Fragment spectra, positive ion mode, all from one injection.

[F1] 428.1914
Mz: 86.0970 rel_int: 19
Mz: 89.0602 rel_int: 38 ann: C4H9O2+
Mz: 104.1074 rel_int: 19
Mz: 111.0442 rel_int: 16 ann: C6H7O2+
Mz: 133.0860 rel_int: 20 ann: C6H13O3+
Mz: 155.0703 rel_int: 51 ann: C8H11O3+
Mz: 173.0811 rel_int: 100 ann: C8H13O4+
Mz: 287.1276 rel_int: 18 ann: C17H19O4+
Mz: 301.1443 rel_int: 21 ann: C18H21O4+
Mz: 311.1280 rel_int: 19 ann: C19H19O4+
Mz: 329.1376 rel_int: 34
Mz: 329.1753 rel_int: 16
Mz: 347.1488 rel_int: 42 ann: C19H23O6+ (loss of CH7NO3)
Mz: 357.1330 rel_int: 35 ann: C20H21O6+ (loss of H9NO3)
Mz: 357.1705 rel_int: 18
Mz: 365.1599 rel_int: 32 ann: C19H25O7+ (loss of CH5NO2)
Mz: 375.1419 rel_int: 67
Mz: 375.1891 rel_int: 23 ann: C17H29NO8+•
Mz: 387.1373 rel_int: 32
Mz: 393.1537 rel_int: 92
Mz: 393.1958 rel_int: 22
Mz: 411.1679 rel_int: 37
-> Best ion formula, uncertain: C20H30NO9+. Elutes at 4.8 min.

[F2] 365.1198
Mz: 87.0447 rel_int: 3 ann: C4H7O2+
Mz: 89.0602 rel_int: 3 ann: C4H9O2+
Mz: 107.0859 rel_int: 3 ann: C8H11+
Mz: 119.0857 rel_int: 3 ann: C9H11+
Mz: 125.0599 rel_int: 3 ann: C7H9O2+
Mz: 129.0523 rel_int: 3 ann: C4H10NaO3+
Mz: 133.1012 rel_int: 13 ann: C10H13+
Mz: 135.1168 rel_int: 8 ann: C10H15+
Mz: 137.0961 rel_int: 3 ann: C9H13O+
Mz: 171.1166 rel_int: 3 ann: C13H15+
Mz: 185.1325 rel_int: 3 ann: C14H17+
Mz: 189.1273 rel_int: 3 ann: C13H17O+
Mz: 191.1066 rel_int: 3 ann: C12H15O2+
Mz: 231.1376 rel_int: 14
Mz: 242.1097 rel_int: 3
Mz: 249.1477 rel_int: 3
Mz: 277.0673 rel_int: 3
Mz: 304.1900 rel_int: 7
Mz: 347.1133 rel_int: 5
Mz: 347.1520 rel_int: 5
Mz: 348.1805 rel_int: 8
Mz: 365.1201 rel_int: 100 ann: precursor
-> Best ion formula, uncertain: C16H22NaO8+. Elutes at 4.8 min.

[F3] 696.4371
Mz: 87.0446 rel_int: 18 ann: C4H7O2+
Mz: 89.0602 rel_int: 100 ann: C4H9O2+ (*CCOCCO)
Mz: 107.0706 rel_int: 1
Mz: 117.0910 rel_int: 2
Mz: 131.0703 rel_int: 5 ann: C6H11O3+
Mz: 133.0859 rel_int: 63 ann: C6H13O3+ (*CCOCCOCCO)
Mz: 175.0965 rel_int: 3
Mz: 177.1121 rel_int: 14 ann: C8H17O4+ (*CCOCCOCCOCCO)
Mz: 221.1382 rel_int: 2
Mz: 679.4113 rel_int: 2
-> [M+NH4]+ of C30H62O16, probably HO-PEG15-OH, OCCOCCOCCOCCOCCOCCOCCOCCOCCOCCOCCOCCOCCOCCOCCO. Class: Organooxygen compounds. Elutes at 4.8 min.
Ranked candidates for C30H62O16 [M+NH4]+: 0.89 HO-PEG15-OH, OCCOCCOCCOCCOCCOCCOCCOCCOCCOCCOCCOCCOCCOCCOCCO; 0.11 something else

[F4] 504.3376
Mz: 87.0446 rel_int: 11 ann: C4H7O2+
Mz: 89.0602 rel_int: 100 ann: C4H9O2+
Mz: 101.0601 rel_int: 3
Mz: 103.0757 rel_int: 6 ann: C5H11O2+
Mz: 107.0705 rel_int: 1
Mz: 117.0548 rel_int: 1
Mz: 129.0910 rel_int: 1
Mz: 131.0702 rel_int: 3
Mz: 133.0860 rel_int: 68 ann: C6H13O3+
Mz: 147.1014 rel_int: 8 ann: C7H15O3+
Mz: 175.0965 rel_int: 2
Mz: 177.1122 rel_int: 14 ann: C8H17O4+
Mz: 184.0732 rel_int: 1
Mz: 191.1278 rel_int: 4 ann: C9H19O4+
Mz: 195.1231 rel_int: 1
Mz: 221.1383 rel_int: 2
Mz: 235.1541 rel_int: 2
Mz: 239.1492 rel_int: 2
Mz: 283.1750 rel_int: 2
Mz: 327.2001 rel_int: 1
Mz: 371.2273 rel_int: 1
Mz: 487.3122 rel_int: 4 ann: C22H47O11+ (loss of NH3)
-> Tentatively OCCOCCOCCOCCOCCCCOCCOCCOCCOCCOCCO or a related isomer (C22H46O11, [M+NH4]+). Class: Organooxygen compounds. Elutes at 4.8 min.
Ranked candidates for C22H46O11 [M+NH4]+: 0.30 CCOCCOCCOCCOCCOCCOCCOCCOCCOCCOCCO; 0.03 OCCOCCOCCOCCOCCCCOCCOCCOCCOCCOCCO; 0.67 something else

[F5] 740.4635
Mz: 87.0446 rel_int: 21 ann: C4H7O2+
Mz: 89.0602 rel_int: 100 ann: C4H9O2+ (*CCOCCO)
Mz: 107.0707 rel_int: 1
Mz: 117.0913 rel_int: 2
Mz: 131.0704 rel_int: 5 ann: C6H11O3+
Mz: 133.0860 rel_int: 58 ann: C6H13O3+ (*CCOCCOCCO)
Mz: 175.0966 rel_int: 3
Mz: 177.1122 rel_int: 14 ann: C8H17O4+ (*CCOCCOCCOCCO)
Mz: 221.1382 rel_int: 2
Mz: 723.4366 rel_int: 1
-> [M+NH4]+ of C32H66O17, probably HO-PEG16-OH, OCCOCCOCCOCCOCCOCCOCCOCCOCCOCCOCCOCCOCCOCCOCCOCCO. Class: Organooxygen compounds. Elutes at 4.9 min.
Ranked candidates for C32H66O17 [M+NH4]+: 0.84 HO-PEG16-OH, OCCOCCOCCOCCOCCOCCOCCOCCOCCOCCOCCOCCOCCOCCOCCOCCO; 0.16 something else

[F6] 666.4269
Mz: 86.0969 rel_int: 1
Mz: 87.0446 rel_int: 19 ann: C4H7O2+
Mz: 89.0603 rel_int: 100 ann: C4H9O2+
Mz: 107.0708 rel_int: 1
Mz: 117.0913 rel_int: 2
Mz: 131.0705 rel_int: 5 ann: C6H11O3+
Mz: 133.0860 rel_int: 68 ann: C6H13O3+
Mz: 147.1016 rel_int: 1
Mz: 175.0966 rel_int: 4 ann: C8H15O4+
Mz: 177.1121 rel_int: 14 ann: C8H17O4+
Mz: 184.0737 rel_int: 2
Mz: 221.1378 rel_int: 3
Mz: 239.1495 rel_int: 1
Mz: 283.1744 rel_int: 1
Mz: 309.1903 rel_int: 1
Mz: 649.4015 rel_int: 2
Mz: 666.4338 rel_int: 1 ann: precursor
-> Ion C29H64NO15+, likely [M+NH4]+ of C29H60O15; structure open. Class: Organooxygen compounds. Elutes at 5.0 min.
Ranked candidates for C29H60O15 [M+NH4]+: 0.16 COCCOCCOCCOCCOCCOCCOCCOCCOCCOCCOCCOCCOCCOCCO; 0.06 OCCOCCOCCOCCOCCOCCOCCCOCCOCCOCCOCCOCCOCCOCCO (in silico); 0.78 something else

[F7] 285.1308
Mz: 95.0860 rel_int: 8 ann: C7H11+
Mz: 97.0653 rel_int: 5 ann: C6H9O+
Mz: 107.0858 rel_int: 5 ann: C8H11+
Mz: 109.1016 rel_int: 3 ann: C8H13+
Mz: 113.0964 rel_int: 5 ann: C7H13O+
Mz: 115.0393 rel_int: 5 ann: C5H7O3+
Mz: 119.0858 rel_int: 4 ann: C9H11+
Mz: 133.1010 rel_int: 4 ann: C10H13+
Mz: 135.1169 rel_int: 8 ann: C10H15+
Mz: 137.0961 rel_int: 9 ann: C9H13O+
Mz: 147.1169 rel_int: 4 ann: C11H15+
Mz: 149.0965 rel_int: 4 ann: C10H13O+
Mz: 151.0755 rel_int: 4 ann: C9H11O2+
Mz: 155.1066 rel_int: 16 ann: C9H15O2+
Mz: 189.1273 rel_int: 5
Mz: 191.1065 rel_int: 4 ann: C12H15O2+ (loss of H7NaO4)
Mz: 203.1431 rel_int: 4
Mz: 209.1163 rel_int: 4 ann: C10H18NaO3+ (loss of C2H4O3)
Mz: 231.1382 rel_int: 9
Mz: 249.1483 rel_int: 11
Mz: 267.1596 rel_int: 14
Mz: 285.1310 rel_int: 100 ann: precursor
-> Best ion formula, uncertain: C12H22NaO6+. This ion alone may not settle the call. Elutes at 5.1 min.

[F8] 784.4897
Mz: 87.0446 rel_int: 24 ann: C4H7O2+
Mz: 89.0602 rel_int: 100 ann: C4H9O2+ (*CCOCCO)
Mz: 107.0706 rel_int: 1
Mz: 113.0600 rel_int: 2
Mz: 117.0912 rel_int: 3
Mz: 131.0704 rel_int: 6 ann: C6H11O3+
Mz: 133.0860 rel_int: 57 ann: C6H13O3+ (*CCOCCOCCO)
Mz: 175.0964 rel_int: 3
Mz: 177.1121 rel_int: 14 ann: C8H17O4+ (*CCOCCOCCOCCO)
Mz: 221.1381 rel_int: 2
-> [M+NH4]+ of C34H70O18, probably HO-PEG17-OH, OCCOCCOCCOCCOCCOCCOCCOCCOCCOCCOCCOCCOCCOCCOCCOCCOCCO. Class: Organooxygen compounds. Elutes at 5.1 min.
Ranked candidates for C34H70O18 [M+NH4]+: 0.87 HO-PEG17-OH, OCCOCCOCCOCCOCCOCCOCCOCCOCCOCCOCCOCCOCCOCCOCCOCCOCCO; 0.13 something else

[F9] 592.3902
Mz: 87.0446 rel_int: 16 ann: C4H7O2+
Mz: 89.0602 rel_int: 100 ann: C4H9O2+
Mz: 101.0602 rel_int: 3
Mz: 103.0758 rel_int: 5 ann: C5H11O2+
Mz: 107.0709 rel_int: 2
Mz: 117.0550 rel_int: 2
Mz: 117.0910 rel_int: 2
Mz: 129.0912 rel_int: 1
Mz: 131.0704 rel_int: 4 ann: C6H11O3+
Mz: 133.0860 rel_int: 65 ann: C6H13O3+
Mz: 147.1016 rel_int: 5 ann: C7H15O3+
Mz: 175.0964 rel_int: 3
Mz: 177.1122 rel_int: 14 ann: C8H17O4+
Mz: 184.0726 rel_int: 2
Mz: 191.1281 rel_int: 3
Mz: 221.1379 rel_int: 2
Mz: 235.1537 rel_int: 1
Mz: 239.1487 rel_int: 1
Mz: 283.1753 rel_int: 2
Mz: 575.3663 rel_int: 2
-> Tentatively OCCOCCOCCOCCOCCOCCCCOCCOCCOCCOCCOCCOCCO or a related isomer (C26H54O13, [M+NH4]+). Class: Organooxygen compounds. Elutes at 5.1 min.
Ranked candidates for C26H54O13 [M+NH4]+: 0.30 CCOCCOCCOCCOCCOCCOCCOCCOCCOCCOCCOCCOCCO; 0.05 OCCOCCOCCOCCOCCOCCCCOCCOCCOCCOCCOCCOCCO; 0.65 something else

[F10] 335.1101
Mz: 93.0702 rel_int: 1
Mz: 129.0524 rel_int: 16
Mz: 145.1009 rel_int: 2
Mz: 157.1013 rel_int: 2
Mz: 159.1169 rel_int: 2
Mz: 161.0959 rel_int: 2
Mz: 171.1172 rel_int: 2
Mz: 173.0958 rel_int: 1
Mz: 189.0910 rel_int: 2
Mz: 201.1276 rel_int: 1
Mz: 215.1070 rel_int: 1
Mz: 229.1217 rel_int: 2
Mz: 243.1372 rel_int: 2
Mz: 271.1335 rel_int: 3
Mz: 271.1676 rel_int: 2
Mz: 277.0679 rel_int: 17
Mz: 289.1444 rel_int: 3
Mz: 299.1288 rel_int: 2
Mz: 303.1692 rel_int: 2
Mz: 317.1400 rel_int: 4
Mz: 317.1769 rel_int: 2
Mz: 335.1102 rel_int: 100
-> Ion C15H20NaO7+, likely [M+Na]+ of C15H20O7; structure open. Elutes at 5.1 min.

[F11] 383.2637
Mz: 75.0447 rel_int: 76 ann: C3H7O2+
Mz: 91.0394 rel_int: 11 ann: C3H7O3+
Mz: 93.0705 rel_int: 11 ann: C7H9+
Mz: 97.0653 rel_int: 29 ann: C6H9O+
Mz: 99.0807 rel_int: 24 ann: C6H11O+
Mz: 109.0651 rel_int: 10 ann: C7H9O+
Mz: 113.0600 rel_int: 34 ann: C6H9O2+
Mz: 115.0757 rel_int: 74 ann: C6H11O2+
Mz: 117.0913 rel_int: 29 ann: C6H13O2+
Mz: 133.0860 rel_int: 100 ann: C6H13O3+
Mz: 159.1170 rel_int: 10 ann: C12H15+
Mz: 173.1174 rel_int: 44 ann: C9H17O3+
Mz: 191.1278 rel_int: 32 ann: C9H19O4+
Mz: 249.1695 rel_int: 14 ann: C12H25O5+
Mz: 301.1432 rel_int: 10
Mz: 302.1450 rel_int: 14
Mz: 319.1544 rel_int: 11
Mz: 330.1395 rel_int: 10
Mz: 347.1472 rel_int: 17
Mz: 348.1497 rel_int: 23
Mz: 365.1579 rel_int: 15
Mz: 366.1617 rel_int: 20
-> Ion C18H39O8+, likely [M+H]+ of C18H38O8; structure open. Elutes at 5.1 min.

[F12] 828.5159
Mz: 87.0446 rel_int: 24 ann: C4H7O2+
Mz: 89.0602 rel_int: 100 ann: C4H9O2+ (*CCOCCO)
Mz: 107.0706 rel_int: 1
Mz: 117.0912 rel_int: 3
Mz: 131.0704 rel_int: 6 ann: C6H11O3+
Mz: 133.0860 rel_int: 59 ann: C6H13O3+ (*CCOCCOCCO)
Mz: 175.0966 rel_int: 3
Mz: 177.1121 rel_int: 11 ann: C8H17O4+ (*CCOCCOCCOCCO)
Mz: 221.1384 rel_int: 2
-> [M+NH4]+ of C36H74O19, probably OCCOCCOCCOCCOCCOCCOCCOCCOCCOCCOCCOCCOCCOCCOCCOCCOCCOCCO. Class: Organooxygen compounds. Elutes at 5.2 min.
Ranked candidates for C36H74O19 [M+NH4]+: 0.70 OCCOCCOCCOCCOCCOCCOCCOCCOCCOCCOCCOCCOCCOCCOCCOCCOCCOCCO; 0.30 something else

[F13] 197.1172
Mz: 83.0861 rel_int: 6 ann: C6H11+
Mz: 85.1017 rel_int: 7 ann: C6H13+
Mz: 91.0549 rel_int: 5 ann: C7H7+
Mz: 93.0704 rel_int: 12 ann: C7H9+
Mz: 95.0496 rel_int: 6 ann: C6H7O+
Mz: 95.0860 rel_int: 6 ann: C7H11+
Mz: 105.0702 rel_int: 9 ann: C8H9+ (loss of C3H8O3)
Mz: 107.0859 rel_int: 46 ann: C8H11+ (loss of C3H6O3)
Mz: 109.1015 rel_int: 33 ann: C8H13+ (loss of C3H4O3)
Mz: 111.0808 rel_int: 6 ann: C7H11O+ (loss of C4H6O2)
Mz: 119.0857 rel_int: 6 ann: C9H11+ (loss of C2H6O3)
Mz: 121.0649 rel_int: 6 ann: C8H9O+ (loss of C3H8O2)
Mz: 125.0962 rel_int: 15 ann: C8H13O+ (loss of C3H4O2)
Mz: 133.1013 rel_int: 28 ann: C10H13+ (loss of CH2O2 + H2O)
Mz: 135.1169 rel_int: 37 ann: C10H15+ (loss of CH2O3)
Mz: 137.0961 rel_int: 11 ann: C9H13O+ (loss of C2H4O2)
Mz: 139.0754 rel_int: 7 ann: C8H11O2+ (loss of C3H6O)
Mz: 151.1117 rel_int: 8 ann: C10H15O+ (loss of CH2O2)
Mz: 155.1066 rel_int: 100 ann: C9H15O2+ (loss of C2H2O)
Mz: 161.0960 rel_int: 23 ann: C11H13O+ (loss of 2 H2O)
Mz: 179.1066 rel_int: 77 ann: C11H15O2+ (loss of H2O)
Mz: 197.1171 rel_int: 92 ann: precursor
-> Tentatively Loliolide, CC1(C)CC(O)CC2(C)OC(=O)C=C12 (C11H16O3, [M+H]+). Elutes at 5.2 min.
Ranked candidates for C11H16O3 [M+H]+: 0.54 Loliolide, CC1(C)CC(O)CC2(C)OC(=O)C=C12; 0.03 2-acetyl-4,4,6-trimethylcyclohexane-1,3-dione, CC(=O)C1C(=O)C(C)CC(C)(C)C1=O; 0.43 something else

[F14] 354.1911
Mz: 117.0911 rel_int: 10 ann: C6H13O2+
Mz: 173.0961 rel_int: 13 ann: C12H13O+
Mz: 175.1116 rel_int: 14 ann: C12H15O+
Mz: 187.1115 rel_int: 8 ann: C13H15O+
Mz: 213.1273 rel_int: 9 ann: C15H17O+
Mz: 217.1222 rel_int: 7 ann: C14H17O2+
Mz: 231.1376 rel_int: 10 ann: C15H19O2+
Mz: 255.1377 rel_int: 18 ann: C17H19O2+ (loss of CH9NO4)
Mz: 257.1538 rel_int: 11 ann: C17H21O2+ (loss of CH7NO4)
Mz: 259.1323 rel_int: 14
Mz: 273.1131 rel_int: 8 ann: C16H17O4+ (loss of C2H11NO2)
Mz: 273.1489 rel_int: 25 ann: C17H21O3+ (loss of CH7NO3)
Mz: 275.1637 rel_int: 16
Mz: 277.1439 rel_int: 7 ann: C16H21O4+ (loss of C2H7NO2)
Mz: 283.1332 rel_int: 15 ann: C18H19O3+ (loss of H9NO3)
Mz: 291.1232 rel_int: 9 ann: C16H19O5+ (loss of C2H9NO)
Mz: 291.1592 rel_int: 16 ann: C17H23O4+ (loss of CH5NO2)
Mz: 301.1434 rel_int: 40 ann: C18H21O4+ (loss of 2 H2O + NH3)
Mz: 319.1177 rel_int: 17
Mz: 319.1546 rel_int: 45 ann: C18H23O5+ (loss of H2O + NH3)
Mz: 337.1277 rel_int: 19
Mz: 337.1641 rel_int: 100
-> Ion C18H28NO6+, likely [M+NH4]+ of C18H24O6; structure open. Elutes at 5.3 min.

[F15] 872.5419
Mz: 87.0446 rel_int: 26 ann: C4H7O2+
Mz: 89.0603 rel_int: 100 ann: C4H9O2+ (*CCOCCO)
Mz: 107.0706 rel_int: 1
Mz: 113.0600 rel_int: 1
Mz: 117.0914 rel_int: 2
Mz: 131.0705 rel_int: 6 ann: C6H11O3+
Mz: 133.0861 rel_int: 58 ann: C6H13O3+ (*CCOCCOCCO)
Mz: 175.0968 rel_int: 3
Mz: 177.1122 rel_int: 11 ann: C8H17O4+ (*CCOCCOCCOCCO)
Mz: 221.1382 rel_int: 1
-> [M+NH4]+ of C38H78O20, probably OCCOCCOCCOCCOCCOCCOCCOCCOCCOCCOCCOCCOCCOCCOCCOCCOCCOCCOCCO. Class: Organooxygen compounds. Elutes at 5.3 min.
Ranked candidates for C38H78O20 [M+NH4]+: 0.73 OCCOCCOCCOCCOCCOCCOCCOCCOCCOCCOCCOCCOCCOCCOCCOCCOCCOCCOCCO; 0.27 something else

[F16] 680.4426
Mz: 87.0446 rel_int: 18 ann: C4H7O2+
Mz: 89.0603 rel_int: 100 ann: C4H9O2+
Mz: 101.0601 rel_int: 2
Mz: 103.0760 rel_int: 4 ann: C5H11O2+
Mz: 107.0708 rel_int: 2
Mz: 114.0919 rel_int: 1
Mz: 117.0550 rel_int: 2
Mz: 117.0914 rel_int: 2
Mz: 129.0911 rel_int: 2
Mz: 131.0707 rel_int: 4 ann: C6H11O3+
Mz: 133.0860 rel_int: 59 ann: C6H13O3+
Mz: 147.1014 rel_int: 5 ann: C7H15O3+
Mz: 175.0964 rel_int: 3
Mz: 177.1122 rel_int: 14 ann: C8H17O4+
Mz: 184.0737 rel_int: 2
Mz: 191.1278 rel_int: 2
Mz: 221.1391 rel_int: 2
Mz: 283.1764 rel_int: 1
-> Tentatively OCCOCCOCCOCCOCCOCCOCCCCOCCOCCOCCOCCOCCOCCOCCO or a related isomer (C30H62O15, [M+NH4]+). Class: Organooxygen compounds. Elutes at 5.3 min.
Ranked candidates for C30H62O15 [M+NH4]+: 0.30 CCOCCOCCOCCOCCOCCOCCOCCOCCOCCOCCOCCOCCOCCOCCO; 0.17 OCCOCCOCCOCCOCCOCCOCCCCOCCOCCOCCOCCOCCOCCOCCO; 0.53 something else

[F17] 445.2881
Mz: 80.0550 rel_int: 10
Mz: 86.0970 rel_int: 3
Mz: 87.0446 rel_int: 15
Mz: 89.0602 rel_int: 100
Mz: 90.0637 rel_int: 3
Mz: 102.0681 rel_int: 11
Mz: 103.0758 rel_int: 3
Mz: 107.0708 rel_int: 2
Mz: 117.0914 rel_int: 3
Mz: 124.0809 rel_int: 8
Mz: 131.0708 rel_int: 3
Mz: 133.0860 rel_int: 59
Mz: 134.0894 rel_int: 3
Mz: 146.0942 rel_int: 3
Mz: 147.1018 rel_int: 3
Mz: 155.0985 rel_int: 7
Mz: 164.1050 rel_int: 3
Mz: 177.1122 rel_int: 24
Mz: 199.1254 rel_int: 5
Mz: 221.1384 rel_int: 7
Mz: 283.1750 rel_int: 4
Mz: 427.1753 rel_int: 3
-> By mass alone: 133.0860 C6H13O3+, 89.0602 C4H9O2+, 87.0446 C4H7O2+. Possible markers: 133.0860 (polyethylene glycol unit), 89.0602 (polyethylene glycol unit). Elutes at 5.3 min.

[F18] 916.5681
Mz: 87.0446 rel_int: 29 ann: C4H7O2+
Mz: 89.0602 rel_int: 100 ann: C4H9O2+ (*CCOCCO)
Mz: 107.0706 rel_int: 2
Mz: 113.0598 rel_int: 1
Mz: 117.0912 rel_int: 3
Mz: 131.0706 rel_int: 6 ann: C6H11O3+
Mz: 133.0860 rel_int: 54 ann: C6H13O3+ (*CCOCCOCCO)
Mz: 175.0961 rel_int: 2
Mz: 177.1123 rel_int: 12 ann: C8H17O4+ (*CCOCCOCCOCCO)
Mz: 221.1380 rel_int: 1
Mz: 314.7505 rel_int: 1
Mz: 314.7803 rel_int: 1
Mz: 402.9154 rel_int: 1
Mz: 493.6603 rel_int: 1
-> [M+NH4]+ of C40H82O21, probably OCCOCCOCCOCCOCCOCCOCCOCCOCCOCCOCCOCCOCCOCCOCCOCCOCCOCCOCCOCCO. Class: Organooxygen compounds. Elutes at 5.4 min.
Ranked candidates for C40H82O21 [M+NH4]+: 0.77 OCCOCCOCCOCCOCCOCCOCCOCCOCCOCCOCCOCCOCCOCCOCCOCCOCCOCCOCCOCCO; 0.23 something else

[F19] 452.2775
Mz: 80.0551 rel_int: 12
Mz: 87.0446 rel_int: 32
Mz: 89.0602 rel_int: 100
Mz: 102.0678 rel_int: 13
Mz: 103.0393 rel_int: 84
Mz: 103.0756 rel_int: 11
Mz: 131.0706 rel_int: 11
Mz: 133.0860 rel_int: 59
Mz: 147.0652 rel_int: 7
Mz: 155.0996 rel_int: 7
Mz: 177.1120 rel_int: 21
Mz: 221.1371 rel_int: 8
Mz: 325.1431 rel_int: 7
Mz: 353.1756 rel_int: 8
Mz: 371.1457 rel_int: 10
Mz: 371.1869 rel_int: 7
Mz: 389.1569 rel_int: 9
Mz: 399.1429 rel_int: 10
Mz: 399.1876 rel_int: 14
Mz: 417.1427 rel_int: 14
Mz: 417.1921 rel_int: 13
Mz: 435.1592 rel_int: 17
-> Tentative formulas, best first: C21H43NO7P+ 0.15. By mass alone: 147.0652 C6H11O4+, 133.0860 C6H13O3+, 131.0706 C6H11O3+, 103.0756 C5H11O2+, 103.0393 C4H7O3+, 89.0602 C4H9O2+, 87.0446 C4H7O2+. Possible markers: 133.0860 (polyethylene glycol unit), 89.0602 (polyethylene glycol unit). Elutes at 5.4 min.

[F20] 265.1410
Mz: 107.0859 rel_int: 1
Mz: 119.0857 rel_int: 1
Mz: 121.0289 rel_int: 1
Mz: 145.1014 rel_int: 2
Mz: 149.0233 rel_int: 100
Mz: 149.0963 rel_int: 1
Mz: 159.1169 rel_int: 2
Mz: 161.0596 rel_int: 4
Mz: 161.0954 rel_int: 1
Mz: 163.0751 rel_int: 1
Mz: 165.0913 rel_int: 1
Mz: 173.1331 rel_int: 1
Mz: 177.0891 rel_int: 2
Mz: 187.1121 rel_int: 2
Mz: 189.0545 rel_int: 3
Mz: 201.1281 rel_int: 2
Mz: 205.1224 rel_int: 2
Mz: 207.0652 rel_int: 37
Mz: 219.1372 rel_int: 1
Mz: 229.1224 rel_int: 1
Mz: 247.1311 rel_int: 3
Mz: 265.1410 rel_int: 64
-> Best ion formula, uncertain: C13H22NaO4+. This scan alone may not settle the call. Much of the strong signal is not assigned to this ion. Elutes at 5.4 min.

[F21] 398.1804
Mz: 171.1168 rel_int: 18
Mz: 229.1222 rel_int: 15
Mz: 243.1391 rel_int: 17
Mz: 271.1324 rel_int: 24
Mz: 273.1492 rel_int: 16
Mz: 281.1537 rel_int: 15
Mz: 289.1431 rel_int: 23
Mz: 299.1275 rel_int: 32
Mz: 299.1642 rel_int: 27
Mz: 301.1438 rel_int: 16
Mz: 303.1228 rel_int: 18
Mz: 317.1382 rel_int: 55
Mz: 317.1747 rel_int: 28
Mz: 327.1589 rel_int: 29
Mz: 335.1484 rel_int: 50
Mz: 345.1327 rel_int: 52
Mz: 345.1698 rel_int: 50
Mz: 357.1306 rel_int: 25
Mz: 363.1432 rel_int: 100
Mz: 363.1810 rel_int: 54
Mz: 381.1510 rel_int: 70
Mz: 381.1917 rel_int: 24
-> Ion C19H28NO8+, likely [M+NH4]+ of C19H24O8; structure open. Elutes at 5.4 min.

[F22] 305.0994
Mz: 119.0858 rel_int: 2 ann: C9H11+
Mz: 143.0855 rel_int: 2 ann: C11H11+
Mz: 145.1012 rel_int: 2 ann: C11H13+
Mz: 157.1013 rel_int: 2 ann: C12H13+
Mz: 159.1167 rel_int: 3 ann: C12H15+
Mz: 161.0958 rel_int: 2 ann: C11H13O+
Mz: 171.1162 rel_int: 2
Mz: 187.1119 rel_int: 2 ann: C13H15O+
Mz: 203.1065 rel_int: 2 ann: C13H15O2+
Mz: 227.1436 rel_int: 2
Mz: 241.1217 rel_int: 3
Mz: 241.1577 rel_int: 3
Mz: 245.1282 rel_int: 5
Mz: 245.1540 rel_int: 2
Mz: 247.0575 rel_int: 11 ann: C11H12NaO5+ (loss of C3H6O)
Mz: 259.1356 rel_int: 2
Mz: 259.1668 rel_int: 2
Mz: 263.1649 rel_int: 2
Mz: 269.1545 rel_int: 2
Mz: 287.1361 rel_int: 7
Mz: 287.1660 rel_int: 3
Mz: 305.1000 rel_int: 100 ann: precursor
-> Ion C14H18NaO6+, likely [M+Na]+ of C14H18O6; structure open. Elutes at 5.4 min.

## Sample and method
Source given for the study: environmental samples
MS platform: Q Exactive
Preparation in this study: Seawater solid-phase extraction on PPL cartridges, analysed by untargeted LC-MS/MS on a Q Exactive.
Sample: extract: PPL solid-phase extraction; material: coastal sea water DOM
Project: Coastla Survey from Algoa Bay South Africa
